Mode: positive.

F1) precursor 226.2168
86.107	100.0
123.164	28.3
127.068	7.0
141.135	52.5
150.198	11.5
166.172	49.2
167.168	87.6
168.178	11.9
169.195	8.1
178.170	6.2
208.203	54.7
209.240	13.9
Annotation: Best ion formula, uncertain: C14H28NO+. It comes off at 391 s.

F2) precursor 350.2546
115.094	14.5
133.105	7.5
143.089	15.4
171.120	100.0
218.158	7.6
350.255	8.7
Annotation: Candidate ion formulas, none certain: C18H40NOS2+, score 0.14. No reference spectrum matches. It comes off at 396 s.

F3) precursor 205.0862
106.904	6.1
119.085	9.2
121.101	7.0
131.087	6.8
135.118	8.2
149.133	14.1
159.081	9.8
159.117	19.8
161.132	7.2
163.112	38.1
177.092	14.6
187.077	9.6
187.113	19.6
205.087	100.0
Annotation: Best ion formula, uncertain: C12H13O3+. A better scan would help confirm this. It comes off at 399 s.

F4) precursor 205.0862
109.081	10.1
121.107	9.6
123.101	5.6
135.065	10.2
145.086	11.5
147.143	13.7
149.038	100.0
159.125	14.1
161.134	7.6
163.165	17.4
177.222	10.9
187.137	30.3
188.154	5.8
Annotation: Best ion formula, uncertain: C12H13O3+. It comes off at 400 s.

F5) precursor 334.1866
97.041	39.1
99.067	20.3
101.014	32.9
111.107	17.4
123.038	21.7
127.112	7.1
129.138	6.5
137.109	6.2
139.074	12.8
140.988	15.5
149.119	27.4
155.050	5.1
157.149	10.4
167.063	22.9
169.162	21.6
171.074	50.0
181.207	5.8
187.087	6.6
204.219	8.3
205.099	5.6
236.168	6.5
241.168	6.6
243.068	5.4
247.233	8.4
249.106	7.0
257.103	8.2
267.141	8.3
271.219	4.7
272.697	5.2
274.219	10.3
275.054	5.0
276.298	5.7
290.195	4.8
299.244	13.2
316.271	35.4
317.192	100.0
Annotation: Fragments with one fitting formula: 137.109 C8H13N2+, 129.138 C7H17N2+, 97.041 C4H5N2O+. No confident formula. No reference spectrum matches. It comes off at 406 s.

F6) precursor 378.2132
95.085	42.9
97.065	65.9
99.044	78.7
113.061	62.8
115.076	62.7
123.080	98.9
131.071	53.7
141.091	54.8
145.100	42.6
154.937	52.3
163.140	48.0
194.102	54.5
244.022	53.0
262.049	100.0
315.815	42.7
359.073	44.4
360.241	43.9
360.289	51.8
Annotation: Best ion formula, uncertain: C17H32NO8+. The call may need more than this one scan. It comes off at 406 s.
Peak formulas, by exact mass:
  194.102 C7H16NO5+
  145.100 C11H13+
  141.091 C8H13O2+
  131.071 C6H11O3+
  123.080 C8H11O+
  115.076 C6H11O2+
  113.061 C6H9O2+
  99.044 C5H7O2+
  97.065 C6H9O+
  95.085 C7H11+

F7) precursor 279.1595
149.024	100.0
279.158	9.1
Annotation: Tentatively Dibutyl phthalate, CCCCOC(=O)c1ccccc1C(=O)OCCCC or a related isomer (C16H22O4, [M+H]+). It comes off at 408 s.
Peak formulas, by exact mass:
  279.158 C16H23O4+ (precursor)
  149.024 C8H5O3+
Candidates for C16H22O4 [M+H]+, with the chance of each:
  Dibutyl phthalate, CCCCOC(=O)c1ccccc1C(=O)OCCCC, p=0.51
  Diisobutyl phthalate, CC(C)COC(=O)c1ccccc1C(=O)OCC(C)C, p=0.07
  MEHP, CCCCC(CC)COC(=O)c1ccccc1C(=O)O, p=0.05
  not listed, p=0.37

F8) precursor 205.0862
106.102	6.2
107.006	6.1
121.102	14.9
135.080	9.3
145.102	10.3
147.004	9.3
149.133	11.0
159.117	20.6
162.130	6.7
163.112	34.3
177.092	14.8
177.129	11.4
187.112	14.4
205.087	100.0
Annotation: Best ion formula, uncertain: C12H13O3+. A better scan would help confirm this. It comes off at 409 s.

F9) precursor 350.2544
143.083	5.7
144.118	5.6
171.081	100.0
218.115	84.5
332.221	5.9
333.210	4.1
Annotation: Candidate ion formulas, none certain: C17H36NO6+, score 0.48. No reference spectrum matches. It comes off at 417 s.

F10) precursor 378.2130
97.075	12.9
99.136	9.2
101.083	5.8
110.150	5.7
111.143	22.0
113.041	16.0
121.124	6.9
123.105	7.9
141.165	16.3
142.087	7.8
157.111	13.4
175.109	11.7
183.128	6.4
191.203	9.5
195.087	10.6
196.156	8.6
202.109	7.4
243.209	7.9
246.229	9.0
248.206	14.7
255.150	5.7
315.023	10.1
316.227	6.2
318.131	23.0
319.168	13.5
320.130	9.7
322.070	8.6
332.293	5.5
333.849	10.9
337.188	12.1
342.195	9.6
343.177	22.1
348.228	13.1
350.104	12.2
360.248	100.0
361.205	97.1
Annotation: Precursor loses H2O + NH3 to 343.177. Fragments with one fitting formula: 141.165 C10H21+. No confident formula. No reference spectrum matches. It comes off at 418 s.

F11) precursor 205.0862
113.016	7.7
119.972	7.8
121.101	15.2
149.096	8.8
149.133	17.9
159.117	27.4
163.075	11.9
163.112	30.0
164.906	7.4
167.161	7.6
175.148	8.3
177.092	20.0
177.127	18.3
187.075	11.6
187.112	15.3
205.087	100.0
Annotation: Best ion formula, uncertain: C12H13O3+. A better scan would help confirm this. It comes off at 420 s.

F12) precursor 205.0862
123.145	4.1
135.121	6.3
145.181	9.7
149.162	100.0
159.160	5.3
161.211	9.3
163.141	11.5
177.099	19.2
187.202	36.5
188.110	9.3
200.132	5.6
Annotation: Best ion formula, uncertain: C12H13O3+. A better scan would help confirm this. Much of the strong signal is not assigned to this ion. It comes off at 420 s.

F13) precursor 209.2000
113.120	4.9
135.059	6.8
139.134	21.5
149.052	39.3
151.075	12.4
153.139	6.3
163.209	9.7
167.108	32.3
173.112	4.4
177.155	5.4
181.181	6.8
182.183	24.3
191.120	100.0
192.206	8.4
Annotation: Likely siloxane background ion. A better scan would help confirm this. It comes off at 423 s.

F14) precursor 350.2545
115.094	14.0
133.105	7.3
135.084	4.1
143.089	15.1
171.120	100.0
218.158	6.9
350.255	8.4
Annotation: Candidate ion formulas, none certain: C18H40NOS2+, score 0.14. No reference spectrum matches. It comes off at 425 s.

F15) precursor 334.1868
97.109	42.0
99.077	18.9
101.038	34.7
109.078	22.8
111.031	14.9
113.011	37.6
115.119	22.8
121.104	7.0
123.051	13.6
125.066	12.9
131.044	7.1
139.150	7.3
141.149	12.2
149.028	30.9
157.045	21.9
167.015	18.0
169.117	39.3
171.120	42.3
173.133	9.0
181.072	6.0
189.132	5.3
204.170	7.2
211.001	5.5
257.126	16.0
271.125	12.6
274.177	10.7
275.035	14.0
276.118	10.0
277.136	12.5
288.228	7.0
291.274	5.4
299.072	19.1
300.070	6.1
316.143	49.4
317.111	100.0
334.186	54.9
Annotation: Best ion formula, uncertain: C15H28NO7+. A better scan would help confirm this. Much of the strong signal is not assigned to this ion. It comes off at 429 s.

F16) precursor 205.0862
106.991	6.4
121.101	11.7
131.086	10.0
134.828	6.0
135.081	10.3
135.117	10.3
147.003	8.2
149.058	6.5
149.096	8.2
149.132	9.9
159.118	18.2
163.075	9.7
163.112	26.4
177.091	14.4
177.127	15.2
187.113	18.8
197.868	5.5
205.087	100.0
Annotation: Best ion formula, uncertain: C12H13O3+. A better scan would help confirm this. It comes off at 431 s.

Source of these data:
Instrument: LTQ Velos ETD
Run details: method: LC-MS/MS lipidomics, positive mode; run type: blank
Data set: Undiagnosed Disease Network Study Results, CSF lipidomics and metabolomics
